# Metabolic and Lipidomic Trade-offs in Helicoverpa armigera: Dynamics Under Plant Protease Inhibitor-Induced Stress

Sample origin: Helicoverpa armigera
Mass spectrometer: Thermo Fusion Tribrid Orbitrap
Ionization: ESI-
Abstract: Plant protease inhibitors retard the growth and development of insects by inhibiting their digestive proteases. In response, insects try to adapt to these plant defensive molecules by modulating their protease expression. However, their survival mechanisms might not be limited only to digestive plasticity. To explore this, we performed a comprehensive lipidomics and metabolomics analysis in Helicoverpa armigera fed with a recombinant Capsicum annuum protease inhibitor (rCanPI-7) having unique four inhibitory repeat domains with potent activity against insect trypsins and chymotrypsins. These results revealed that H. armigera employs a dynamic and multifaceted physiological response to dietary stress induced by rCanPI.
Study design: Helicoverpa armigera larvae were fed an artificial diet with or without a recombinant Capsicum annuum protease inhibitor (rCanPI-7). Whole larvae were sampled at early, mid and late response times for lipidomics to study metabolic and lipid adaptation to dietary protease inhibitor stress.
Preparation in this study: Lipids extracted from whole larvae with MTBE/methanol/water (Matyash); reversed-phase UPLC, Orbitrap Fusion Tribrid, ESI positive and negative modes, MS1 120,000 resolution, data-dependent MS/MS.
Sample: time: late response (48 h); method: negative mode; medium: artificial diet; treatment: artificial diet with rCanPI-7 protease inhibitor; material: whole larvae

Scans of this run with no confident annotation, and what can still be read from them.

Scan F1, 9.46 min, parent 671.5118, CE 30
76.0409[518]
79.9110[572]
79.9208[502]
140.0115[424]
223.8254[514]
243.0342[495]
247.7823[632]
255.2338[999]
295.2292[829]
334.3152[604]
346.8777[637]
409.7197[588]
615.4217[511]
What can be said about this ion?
Tentative composition C38H71O9-. A better scan would help confirm this. Much of the strong signal is not assigned to this ion.

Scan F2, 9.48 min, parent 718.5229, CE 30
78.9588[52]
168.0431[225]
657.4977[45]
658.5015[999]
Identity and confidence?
Probably SM 32:2;O2, C37H73N2O6P, as [M+HCOO]-. What was isolated is the M+1 isotope of that ion. Confidence 0.87.

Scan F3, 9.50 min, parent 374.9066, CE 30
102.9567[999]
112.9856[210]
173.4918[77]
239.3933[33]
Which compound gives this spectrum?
Likely salt cluster ion: C5H5O10ClNa5-. A better scan would help confirm this. Confidence 0.95.

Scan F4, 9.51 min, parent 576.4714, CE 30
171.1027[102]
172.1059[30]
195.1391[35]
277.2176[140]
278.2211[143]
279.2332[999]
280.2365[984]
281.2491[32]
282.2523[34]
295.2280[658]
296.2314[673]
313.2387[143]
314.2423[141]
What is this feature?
The ion is C36H63O5-. Likely class: Fatty Acyls. What was isolated is the M+1 isotope of that ion. Confidence 0.98.

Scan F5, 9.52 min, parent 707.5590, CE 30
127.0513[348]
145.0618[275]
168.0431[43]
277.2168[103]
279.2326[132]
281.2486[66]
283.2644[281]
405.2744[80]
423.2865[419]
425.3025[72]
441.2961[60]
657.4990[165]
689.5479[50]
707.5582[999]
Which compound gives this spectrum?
Tentative composition C41H75N2O7-. Confidence 0.73.
Peak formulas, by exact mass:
  707.5582 precursor
  689.5479 C41H73N2O6-
  657.4990 C40H67NO6-•
  441.2961 C23H41N2O6-
  425.3025 C23H41N2O5-
  423.2865 C23H39N2O5-
  405.2744 C23H37N2O4-
  283.2644 C18H35O2-
  281.2486 C18H33O2-
  279.2326 C18H31O2-
  277.2168 C18H29O2-
  168.0431 C8H8O4-•
  145.0618 C5H9N2O3-
  127.0513 C5H7N2O2-

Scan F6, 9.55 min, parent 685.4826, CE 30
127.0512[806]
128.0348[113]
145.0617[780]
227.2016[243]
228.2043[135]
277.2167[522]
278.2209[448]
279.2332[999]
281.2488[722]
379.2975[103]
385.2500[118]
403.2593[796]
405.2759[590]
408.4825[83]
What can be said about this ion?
Likely CCCCCC=CCC=CCCCCCCCC(=O)OC(COC(=O)CCCCCCCCCCCCCCC)COP(=O)(O)OC or a close isomer (C38H71O8P, [M-H]-). A better scan would help confirm this. Confidence 0.76. The spectrum may be mixed.
Peak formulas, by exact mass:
  405.2759 C21H42O5P-
  403.2593 C21H40O5P-
  385.2500 C21H38O4P-
  379.2975 C20H44O4P-
  281.2488 C18H33O2-
  279.2332 C18H31O2-
  277.2167 C18H29O2-
  227.2016 C14H27O2-
Possible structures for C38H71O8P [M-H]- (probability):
  CCCCC=CCCCCCCCCCC(=O)OC(COC(=O)CCCCCCCCCC=CCCCCCC)COP(=O)(O)OC: 0.10
  CCCCCCC=CCCCCCCCC(=O)OCC(COP(=O)(O)OC)OC(=O)CCCCCCCC=CCCCCCCCC: 0.06
  CCCCCC=CCCCCCCCC(=O)OCC(COP(=O)(O)OCC)OC(=O)CCCCCCCC=CCCCCCCCC: 0.05
  CCCCCC=CCC=CCCCCCCCC(=O)OC(COC(=O)CCCCCCCCCCCCCCC)COP(=O)(O)OC: 0.03
  none of these: 0.76

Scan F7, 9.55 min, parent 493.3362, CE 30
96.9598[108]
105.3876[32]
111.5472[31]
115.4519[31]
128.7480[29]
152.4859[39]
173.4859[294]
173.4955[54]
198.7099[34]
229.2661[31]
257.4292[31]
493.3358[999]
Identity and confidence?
Tentative composition C29H49O4S-. A better scan would help confirm this.

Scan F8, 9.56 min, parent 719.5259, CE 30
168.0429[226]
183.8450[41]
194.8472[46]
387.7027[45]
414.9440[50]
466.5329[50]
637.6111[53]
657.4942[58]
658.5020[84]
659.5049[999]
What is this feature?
Tentative composition C38H74N2O8P-. What was isolated is the M+2 isotope of that ion. Confidence 0.77.

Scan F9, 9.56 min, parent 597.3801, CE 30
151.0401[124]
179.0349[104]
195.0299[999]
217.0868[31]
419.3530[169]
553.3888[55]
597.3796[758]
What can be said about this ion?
Tentative composition C36H53O7-. This ion alone may not settle the call. Confidence 0.70.
Peak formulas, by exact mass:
  597.3796 precursor
  553.3888 C35H53O5-
  419.3530 C27H47O3-
  195.0299 C9H7O5-
  179.0349 C9H7O4-
  151.0401 C8H7O3-

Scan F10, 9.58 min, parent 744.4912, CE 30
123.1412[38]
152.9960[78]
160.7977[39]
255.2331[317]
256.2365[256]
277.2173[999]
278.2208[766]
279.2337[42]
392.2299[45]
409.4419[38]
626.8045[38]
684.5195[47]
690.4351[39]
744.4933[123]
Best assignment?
Tentative composition C40H72O10P-.

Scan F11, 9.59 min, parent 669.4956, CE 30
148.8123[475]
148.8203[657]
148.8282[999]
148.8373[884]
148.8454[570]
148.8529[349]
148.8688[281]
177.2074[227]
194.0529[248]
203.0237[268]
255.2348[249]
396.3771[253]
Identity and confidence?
Tentative composition C38H69O9-. A better scan would help confirm this. Much of the strong signal is not assigned to this ion.

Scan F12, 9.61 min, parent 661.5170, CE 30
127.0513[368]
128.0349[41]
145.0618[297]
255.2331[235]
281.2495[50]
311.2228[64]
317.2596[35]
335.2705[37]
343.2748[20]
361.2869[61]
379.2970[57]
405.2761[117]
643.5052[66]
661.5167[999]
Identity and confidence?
Tentative composition C39H69N2O6-. Confidence 0.74.
Peak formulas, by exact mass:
  661.5167 precursor
  643.5052 C39H67N2O5-
  405.2761 C23H37N2O4-
  379.2970 C22H39N2O3-
  361.2869 C22H37N2O2-
  343.2748 C22H35N2O-
  335.2705 C20H35N2O2-
  317.2596 C20H33N2O-
  311.2228 C18H31O4-
  281.2495 C18H33O2-
  255.2331 C16H31O2-
  145.0618 C5H9N2O3-
  128.0349 C5H6NO3-
  127.0513 C5H7N2O2-

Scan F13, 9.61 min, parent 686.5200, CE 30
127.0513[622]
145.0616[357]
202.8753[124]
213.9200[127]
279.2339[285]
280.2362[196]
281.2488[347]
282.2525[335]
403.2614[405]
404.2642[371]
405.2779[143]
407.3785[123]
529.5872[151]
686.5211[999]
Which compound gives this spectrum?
Likely formula C41H70N2O6 ([M-H]-, ion C41H69N2O6-). What was isolated is the M+1 isotope of that ion. Confidence 0.76.

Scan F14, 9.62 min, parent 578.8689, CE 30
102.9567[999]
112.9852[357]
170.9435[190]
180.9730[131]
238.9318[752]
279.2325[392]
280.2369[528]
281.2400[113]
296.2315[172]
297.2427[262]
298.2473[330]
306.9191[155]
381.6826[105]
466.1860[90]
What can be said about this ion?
Likely salt cluster ion: C8H8O16ClNa8-. Confidence 0.88. The spectrum may be mixed.

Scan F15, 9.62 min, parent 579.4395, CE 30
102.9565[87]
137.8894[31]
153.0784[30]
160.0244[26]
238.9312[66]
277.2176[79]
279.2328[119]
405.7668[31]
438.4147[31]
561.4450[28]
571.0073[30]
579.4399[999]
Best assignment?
Tentative composition C33H59N2O6-. The spectrum may be mixed.

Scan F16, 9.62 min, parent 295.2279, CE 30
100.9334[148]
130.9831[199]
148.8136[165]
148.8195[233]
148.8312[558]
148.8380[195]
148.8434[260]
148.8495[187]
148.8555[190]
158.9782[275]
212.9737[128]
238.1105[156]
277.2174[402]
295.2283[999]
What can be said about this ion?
The ion is C18H31O3-. May be an in-source fragment. Much of the strong signal is not assigned to this ion.

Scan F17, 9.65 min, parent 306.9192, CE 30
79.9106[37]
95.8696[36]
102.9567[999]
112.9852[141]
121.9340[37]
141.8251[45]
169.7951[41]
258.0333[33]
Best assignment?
Reads as inorganic or metal-containing ion. Confidence 0.65.

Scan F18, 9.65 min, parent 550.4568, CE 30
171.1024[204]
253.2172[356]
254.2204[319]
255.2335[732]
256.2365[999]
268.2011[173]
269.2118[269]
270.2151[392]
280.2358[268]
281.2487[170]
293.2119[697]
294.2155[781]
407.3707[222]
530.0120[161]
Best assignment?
The ion is C34H61O5-. What was isolated is the M+1 isotope of that ion.

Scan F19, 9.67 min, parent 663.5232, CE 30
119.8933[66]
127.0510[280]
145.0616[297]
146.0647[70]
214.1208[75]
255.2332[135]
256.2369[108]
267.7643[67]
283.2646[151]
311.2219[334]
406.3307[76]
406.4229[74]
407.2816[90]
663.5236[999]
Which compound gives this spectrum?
Tentative composition C39H69N2O6-. What was isolated is the M+2 isotope of that ion. Confidence 0.64.

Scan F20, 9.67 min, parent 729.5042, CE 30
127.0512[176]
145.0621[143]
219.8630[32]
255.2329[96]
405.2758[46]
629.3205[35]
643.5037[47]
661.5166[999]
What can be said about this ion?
Tentative composition C40H70N2NaO8-. This ion alone may not settle the call. Confidence 0.70.
Peak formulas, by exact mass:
  643.5037 C37H68N2NaO5-
  255.2329 C16H31O2-
  145.0621 C5H9N2O3-
  127.0512 C5H7N2O2-

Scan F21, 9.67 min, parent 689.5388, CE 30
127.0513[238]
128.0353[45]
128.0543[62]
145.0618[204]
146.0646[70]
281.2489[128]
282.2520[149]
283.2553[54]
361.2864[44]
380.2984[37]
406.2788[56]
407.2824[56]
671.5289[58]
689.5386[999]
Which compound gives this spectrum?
Tentative composition C41H71N2O6-. What was isolated is the M+2 isotope of that ion. Confidence 0.82.

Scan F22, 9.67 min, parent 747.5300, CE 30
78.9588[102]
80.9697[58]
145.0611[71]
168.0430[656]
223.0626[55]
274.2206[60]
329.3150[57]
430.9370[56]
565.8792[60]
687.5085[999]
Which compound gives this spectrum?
A weak lead: SM 32:2;O3, C37H73N2O7P, [M+CH3COO]-. Confidence 0.63.
Peak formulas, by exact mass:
  687.5085 C37H72N2O7P-
  223.0626 C11H11O5-
  168.0430 C4H11NO4P-
  145.0611 C5H9N2O3-
  78.9588 O3P-

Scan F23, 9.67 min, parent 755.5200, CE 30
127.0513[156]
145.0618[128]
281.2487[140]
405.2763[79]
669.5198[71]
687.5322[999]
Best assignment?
Likely formula C41H72N2O6 ([M-H+HCOONa]-, ion C42H72N2NaO8-). This ion alone may not settle the call. Confidence 0.80.
Peak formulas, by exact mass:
  669.5198 C39H70N2NaO5-
  281.2487 C18H33O2-
  145.0618 C5H9N2O3-
  127.0513 C5H7N2O2-

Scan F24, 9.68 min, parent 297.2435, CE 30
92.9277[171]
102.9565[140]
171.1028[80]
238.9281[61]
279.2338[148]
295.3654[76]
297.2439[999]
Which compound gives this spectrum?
Tentative composition C18H33O3-. May be an in-source fragment.

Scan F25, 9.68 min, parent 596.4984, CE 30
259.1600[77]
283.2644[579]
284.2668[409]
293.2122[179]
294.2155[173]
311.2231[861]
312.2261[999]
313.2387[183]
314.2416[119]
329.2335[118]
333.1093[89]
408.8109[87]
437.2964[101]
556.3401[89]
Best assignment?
Tentative composition C36H67O6-. What was isolated is the M+1 isotope of that ion. Confidence 0.75.

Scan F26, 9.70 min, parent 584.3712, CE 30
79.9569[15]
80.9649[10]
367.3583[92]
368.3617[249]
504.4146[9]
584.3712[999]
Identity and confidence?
Tentative composition C32H55O7S-. What was isolated is the M+1 isotope of that ion.

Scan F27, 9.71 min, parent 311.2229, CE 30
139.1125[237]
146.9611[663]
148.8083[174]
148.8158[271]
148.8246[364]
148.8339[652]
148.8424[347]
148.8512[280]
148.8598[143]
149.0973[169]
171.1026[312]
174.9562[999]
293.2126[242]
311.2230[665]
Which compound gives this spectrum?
Tentative composition C18H31O4-. Much of the strong signal is not assigned to this ion.

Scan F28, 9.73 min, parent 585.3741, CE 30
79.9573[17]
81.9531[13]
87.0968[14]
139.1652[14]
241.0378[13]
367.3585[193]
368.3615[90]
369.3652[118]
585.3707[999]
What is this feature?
Tentative composition C32H55O7S-. What was isolated is the M+2 isotope of that ion.

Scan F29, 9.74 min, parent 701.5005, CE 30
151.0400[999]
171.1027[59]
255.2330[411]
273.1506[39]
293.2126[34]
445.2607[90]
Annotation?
Ranked ion formulas (unconfirmed): C42H69O8- 0.60; C34H75N2O8P2- 0.18. The first would be C42H70O8 as [M-H]-. Under C42H69O8-: fragment formulas: 445.2607 C26H37O6-, 255.2330 C16H31O2-, 171.1027 C9H15O3-, 151.0400 C8H7O3-.
